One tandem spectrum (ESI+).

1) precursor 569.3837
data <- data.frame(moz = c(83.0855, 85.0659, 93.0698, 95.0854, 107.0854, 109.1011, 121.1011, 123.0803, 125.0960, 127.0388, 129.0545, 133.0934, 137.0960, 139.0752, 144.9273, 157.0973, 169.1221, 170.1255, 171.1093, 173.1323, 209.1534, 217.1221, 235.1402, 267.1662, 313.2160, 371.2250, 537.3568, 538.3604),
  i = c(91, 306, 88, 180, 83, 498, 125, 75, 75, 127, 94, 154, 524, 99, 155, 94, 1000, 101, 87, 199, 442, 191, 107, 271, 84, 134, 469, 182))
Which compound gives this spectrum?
Best ion formula, uncertain: C35H53O6+.
Annotated peaks: 537.3568 C34H49O5+ (loss of CH4O) | 313.2160 C21H29O2+ | 217.1221 C14H17O2+ | 209.1534 C13H21O2+ | 173.1323 C13H17+ | 169.1221 C10H17O2+ | 139.0752 C8H11O2+ | 137.0960 C9H13O+ | 129.0545 C6H9O3+ | 127.0388 C6H7O3+ | 125.0960 C8H13O+ | 123.0803 C8H11O+ | 121.1011 C9H13+ | 109.1011 C8H13+ | 107.0854 C8H11+ | 95.0854 C7H11+ | 93.0698 C7H9+ | 83.0855 C6H11+
